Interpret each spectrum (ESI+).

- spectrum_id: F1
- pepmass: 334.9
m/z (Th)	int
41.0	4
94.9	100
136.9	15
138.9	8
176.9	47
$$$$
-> Likely inorganic or metal-containing ion. Estimated probability 0.80. Observed at 302 s.

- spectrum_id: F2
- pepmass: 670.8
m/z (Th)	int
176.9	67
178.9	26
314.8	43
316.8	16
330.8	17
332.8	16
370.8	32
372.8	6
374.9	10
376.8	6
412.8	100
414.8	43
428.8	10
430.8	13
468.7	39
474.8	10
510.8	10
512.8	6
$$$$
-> Likely inorganic or metal-containing ion. Estimated probability 0.80. Observed at 302 s.

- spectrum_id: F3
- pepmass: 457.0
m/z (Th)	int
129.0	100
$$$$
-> Likely inorganic or metal-containing ion. Estimated probability 0.80. Observed at 336 s.

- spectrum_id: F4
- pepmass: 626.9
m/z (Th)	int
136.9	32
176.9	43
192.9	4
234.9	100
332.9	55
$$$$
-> Likely inorganic or metal-containing ion. Estimated probability 0.80. Observed at 304 s.

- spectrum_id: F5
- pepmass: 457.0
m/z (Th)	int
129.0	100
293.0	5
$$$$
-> Likely inorganic or metal-containing ion. Estimated probability 0.80. Observed at 332 s.

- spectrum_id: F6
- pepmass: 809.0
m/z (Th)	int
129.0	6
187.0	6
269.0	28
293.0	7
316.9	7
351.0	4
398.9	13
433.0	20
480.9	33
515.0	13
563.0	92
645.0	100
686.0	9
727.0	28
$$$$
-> Reads as salt cluster ion (C16H26O22SNa9+). Estimated probability 0.53. Observed at 335 s.

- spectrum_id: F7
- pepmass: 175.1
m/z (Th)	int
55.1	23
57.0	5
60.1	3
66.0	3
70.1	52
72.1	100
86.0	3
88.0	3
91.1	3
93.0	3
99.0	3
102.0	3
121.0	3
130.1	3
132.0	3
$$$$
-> Ion C6H15N4O2+, likely [M+H]+ of C6H14N4O2; structure open. Estimated probability 0.88. Observed at 268 s.
Candidates for C6H14N4O2 [M+H]+, with the chance of each: Arginine, NC(N)=NCCCC(N)C(=O)O 31% | something else 69%

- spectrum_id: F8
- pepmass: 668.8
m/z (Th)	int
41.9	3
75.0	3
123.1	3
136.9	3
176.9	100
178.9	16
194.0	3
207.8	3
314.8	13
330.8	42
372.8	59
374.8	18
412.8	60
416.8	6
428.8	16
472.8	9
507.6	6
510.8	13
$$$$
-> Likely inorganic or metal-containing ion. Estimated probability 0.80. Observed at 302 s.

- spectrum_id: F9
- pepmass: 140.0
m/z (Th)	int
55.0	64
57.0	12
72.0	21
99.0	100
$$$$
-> Likely inorganic or metal-containing ion. Estimated probability 0.80. Observed at 312 s.

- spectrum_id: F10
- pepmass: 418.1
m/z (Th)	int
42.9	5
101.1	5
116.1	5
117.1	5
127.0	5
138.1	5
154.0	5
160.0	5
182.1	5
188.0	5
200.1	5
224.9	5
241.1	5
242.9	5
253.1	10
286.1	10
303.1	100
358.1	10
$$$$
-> Tentative composition C21H24NO8+. Observed at 292 s.

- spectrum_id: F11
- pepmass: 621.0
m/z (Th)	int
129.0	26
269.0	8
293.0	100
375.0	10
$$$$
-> Likely inorganic or metal-containing ion. Estimated probability 0.80. Observed at 333 s.

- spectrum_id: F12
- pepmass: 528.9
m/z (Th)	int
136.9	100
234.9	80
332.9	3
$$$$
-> Likely inorganic or metal-containing ion. Estimated probability 0.80. Observed at 303 s.

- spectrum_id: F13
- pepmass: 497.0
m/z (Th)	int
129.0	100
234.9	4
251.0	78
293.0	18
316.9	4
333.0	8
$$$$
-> Likely inorganic or metal-containing ion. Estimated probability 0.80. Observed at 335 s.

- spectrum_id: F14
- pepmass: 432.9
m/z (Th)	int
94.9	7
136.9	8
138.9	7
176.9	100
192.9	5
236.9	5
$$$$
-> Likely inorganic or metal-containing ion. Estimated probability 0.80. Observed at 306 s.

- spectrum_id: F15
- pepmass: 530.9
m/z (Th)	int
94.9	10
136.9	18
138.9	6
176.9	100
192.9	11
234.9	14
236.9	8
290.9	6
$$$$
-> Likely inorganic or metal-containing ion. Estimated probability 0.80. Observed at 303 s.

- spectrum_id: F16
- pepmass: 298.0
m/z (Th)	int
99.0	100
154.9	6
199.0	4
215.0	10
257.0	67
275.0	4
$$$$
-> Likely inorganic or metal-containing ion. Estimated probability 0.80. Observed at 259 s.

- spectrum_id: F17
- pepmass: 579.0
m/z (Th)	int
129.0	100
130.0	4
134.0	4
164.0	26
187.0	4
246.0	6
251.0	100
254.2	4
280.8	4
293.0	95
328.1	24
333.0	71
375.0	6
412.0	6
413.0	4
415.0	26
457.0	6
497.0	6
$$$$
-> Likely inorganic or metal-containing ion. Estimated probability 0.80. Observed at 335 s.

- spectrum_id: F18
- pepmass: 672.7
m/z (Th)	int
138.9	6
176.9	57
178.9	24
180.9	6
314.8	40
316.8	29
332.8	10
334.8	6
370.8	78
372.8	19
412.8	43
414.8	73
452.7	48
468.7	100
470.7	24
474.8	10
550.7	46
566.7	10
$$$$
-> Likely inorganic or metal-containing ion. Estimated probability 0.80. Observed at 302 s.

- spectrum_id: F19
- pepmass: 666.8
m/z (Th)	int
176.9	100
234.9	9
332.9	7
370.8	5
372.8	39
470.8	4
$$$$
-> Likely inorganic or metal-containing ion. This scan alone may not settle the call. Estimated probability 0.78. Observed at 304 s.

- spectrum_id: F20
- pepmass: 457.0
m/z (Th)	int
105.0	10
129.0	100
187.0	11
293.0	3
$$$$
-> Likely inorganic or metal-containing ion. Estimated probability 0.80. Observed at 333 s.

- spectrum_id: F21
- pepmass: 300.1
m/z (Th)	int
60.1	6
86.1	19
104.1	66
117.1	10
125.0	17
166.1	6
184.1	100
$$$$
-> Tentative composition C9H23N3O6P+. Observed at 294 s.

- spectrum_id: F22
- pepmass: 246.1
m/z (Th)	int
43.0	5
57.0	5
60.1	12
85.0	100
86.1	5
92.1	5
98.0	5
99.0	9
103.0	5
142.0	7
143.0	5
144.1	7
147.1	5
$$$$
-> Tentative composition C10H20N3O4+. This spectrum alone may not be enough to confirm it. Estimated probability 0.76. Observed at 267 s.
Candidates for C10H16N2O4 [M+NH4]+, with the chance of each: Pyroglutamylvaline, CC(C)C(NC(=O)C1CCC(=O)N1)C(=O)O 38% | something else 62%

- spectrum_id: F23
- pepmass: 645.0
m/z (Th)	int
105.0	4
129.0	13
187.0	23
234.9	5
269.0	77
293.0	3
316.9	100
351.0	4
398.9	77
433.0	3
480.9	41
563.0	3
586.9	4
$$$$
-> Likely inorganic or metal-containing ion. Estimated probability 0.80. Observed at 334 s.

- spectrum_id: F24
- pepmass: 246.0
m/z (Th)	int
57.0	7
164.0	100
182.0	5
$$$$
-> Likely inorganic or metal-containing ion. Estimated probability 0.80. Observed at 274 s.

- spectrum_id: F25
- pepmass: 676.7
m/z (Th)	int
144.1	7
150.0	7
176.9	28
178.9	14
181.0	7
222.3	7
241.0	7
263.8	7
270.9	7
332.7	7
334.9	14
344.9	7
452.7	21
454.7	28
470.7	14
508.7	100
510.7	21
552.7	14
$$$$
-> Likely inorganic or metal-containing ion. This scan alone may not settle the call. Estimated probability 0.78. Observed at 299 s.

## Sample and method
Species: Homo sapiens
MS platform: ABI Sciex 6600 TripleTOF
Strain: MCF-7
Material: breast cancer cells
Genotype: wild type
Run details: chromatography: Reversed phase; ACQUITY UPLC BEH Amide (100 x 2.1mm,1.7um); sample source: MCF-7 cell; treatment: Wild-type
Title: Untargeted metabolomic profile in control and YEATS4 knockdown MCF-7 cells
